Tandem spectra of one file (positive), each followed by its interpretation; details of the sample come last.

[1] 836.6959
HIGH (50-100%): m/z 292.2996 [C20H38N+]
MID (15-50%): m/z 280.2995 [C19H38N+]
LOW (0-15%): m/z 184.0731	264.2683 [C18H34N+]	310.3098 [C20H40NO+]	644.6347	652.5984	653.6046 [C41H81O5+]	656.6337 [C44H82NO2+]	658.6489 [C44H84NO2+]
Annotation: Tentatively the lipid HexCer 44:3;O2 (C50H93NO8, [M+H]+). Retention time: 62.7 min.

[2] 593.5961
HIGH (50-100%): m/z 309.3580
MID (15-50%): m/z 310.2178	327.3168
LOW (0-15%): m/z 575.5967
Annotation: Ion formula C38H77N2O2+; adduct and structure open. This scan alone may not settle the call. Some main peaks are unassigned, so the spectrum may be mixed. Retention time: 62.8 min.

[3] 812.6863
HIGH (50-100%): m/z 264.2683 [C18H34N+]	265.2716
MID (15-50%): m/z 252.2683 [C17H34N+]	631.6206	632.6248
LOW (0-15%): m/z 184.0732 [C5H15NO4P+]	253.2719	266.2743	633.6371	634.6405
Annotation: Tentatively the lipid PC O-40:1 (C48H96NO7P, [M+H-H2O]+). Another ion of the same compound would help confirm this. Retention time: 62.8 min.

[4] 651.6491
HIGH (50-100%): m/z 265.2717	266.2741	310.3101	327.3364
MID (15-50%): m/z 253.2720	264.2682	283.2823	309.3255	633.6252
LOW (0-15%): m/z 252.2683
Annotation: Likely inorganic or metal-containing ion. This scan alone may not settle the call. Retention time: 62.9 min.

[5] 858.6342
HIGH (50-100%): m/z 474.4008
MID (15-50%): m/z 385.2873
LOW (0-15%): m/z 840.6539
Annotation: Ion formula C51H89NO7P+; adduct and structure open. This scan alone may not settle the call. Retention time: 63.1 min.

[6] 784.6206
HIGH (50-100%): m/z 390.3564 [C22H48NO4+]	446.4200 [C26H56NO4+]
MID (15-50%): m/z 395.4322	418.3984	766.7645
LOW (0-15%): m/z 339.3484	364.2988	643.6757	724.6414	725.6556
Annotation: Lipid PE O-40:3 (C45H86NO7P, [M+H]+); chains and positions are not fixed. This scan alone may not settle the call. Retention time: 63.2 min.

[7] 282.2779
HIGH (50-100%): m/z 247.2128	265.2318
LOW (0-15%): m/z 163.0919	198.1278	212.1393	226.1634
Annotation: Best ion formula, uncertain: C18H36NO+. Some main peaks are unassigned, so the spectrum may be mixed. Retention time: 63.2 min.

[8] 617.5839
HIGH (50-100%): m/z 95.0852 [C7H11+]	109.1009 [C8H13+]	121.1010 [C9H13+]	262.2526
MID (15-50%): m/z 93.0695 [C7H9+]	97.1008 [C7H13+]	135.1167 [C10H15+]	263.2558	307.2991 [C21H39O+]	334.3104
Annotation: Best ion formula, uncertain: C41H77O3+. This scan alone may not settle the call. Retention time: 63.3 min.

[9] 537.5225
HIGH (50-100%): m/z 537.5237 [C35H69O3+ precursor]
MID (15-50%): m/z 95.0851 [C7H11+]	97.1008 [C7H13+]	109.1009 [C8H13+]	123.1166 [C9H15+]	239.2366 [C16H31O+]	297.2782 [C19H37O2+]
LOW (0-15%): m/z 99.1164 [C7H15+]	137.1324 [C10H17+]	257.2471 [C16H33O2+]
Annotation: Best ion formula, uncertain: C35H69O3+. Another ion of the same compound would help confirm this. Retention time: 63.4 min.

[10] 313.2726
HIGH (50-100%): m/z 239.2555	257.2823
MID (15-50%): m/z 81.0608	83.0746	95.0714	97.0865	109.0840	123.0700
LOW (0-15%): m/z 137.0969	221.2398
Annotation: Best ion formula, uncertain: C19H37O3+. Retention time: 63.4 min.

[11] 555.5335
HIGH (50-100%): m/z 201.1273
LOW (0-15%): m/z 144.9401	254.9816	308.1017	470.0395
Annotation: Best ion formula, uncertain: C35H71O4+. Retention time: 63.4 min.

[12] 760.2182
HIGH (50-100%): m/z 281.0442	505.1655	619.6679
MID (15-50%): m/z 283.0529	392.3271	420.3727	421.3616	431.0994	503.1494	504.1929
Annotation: Likely siloxane background ion. This scan alone may not settle the call. Retention time: 63.5 min.

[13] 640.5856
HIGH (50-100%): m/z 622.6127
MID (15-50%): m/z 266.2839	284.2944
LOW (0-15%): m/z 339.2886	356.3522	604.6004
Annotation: Ion formula C39H78NO5+; adduct and structure open. Some main peaks are unassigned, so the spectrum may be mixed. Retention time: 63.5 min.

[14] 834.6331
HIGH (50-100%): m/z 474.3992
LOW (0-15%): m/z 361.2737 [C23H37O3+]	693.6572	816.6619
Annotation: Ion formula C49H89NO7P+; adduct and structure open. Class: Glycerophospholipids. This scan alone may not settle the call. Retention time: 63.5 min.

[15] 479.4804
HIGH (50-100%): m/z 425.4348 [C28H57O2+ loss of C4H6]	479.4815 [C32H63O2+ precursor]
LOW (0-15%): m/z 95.0851 [C7H11+]	97.1008 [C7H13+]	109.1009 [C8H13+]	111.1166 [C8H15+]	123.1166 [C9H15+]	137.1323 [C10H17+]	139.1115 [C9H15O+]	153.1273 [C10H17O+]
Annotation: Best ion formula, uncertain: C32H63O2+. Retention time: 63.8 min.

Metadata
Species: Homo sapiens
Mass spectrometer: LTQ Orbitrap Velos
Preparation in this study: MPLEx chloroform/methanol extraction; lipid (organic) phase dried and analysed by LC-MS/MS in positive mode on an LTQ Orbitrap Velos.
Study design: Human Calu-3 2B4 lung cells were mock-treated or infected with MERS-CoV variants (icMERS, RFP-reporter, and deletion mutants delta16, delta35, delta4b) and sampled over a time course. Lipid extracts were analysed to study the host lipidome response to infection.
Method: lipidomics, positive mode
Material: Calu-3 2B4 cells
Time: 3 hours
Treatment: MERS-CoV delta4b mutant infection
Study: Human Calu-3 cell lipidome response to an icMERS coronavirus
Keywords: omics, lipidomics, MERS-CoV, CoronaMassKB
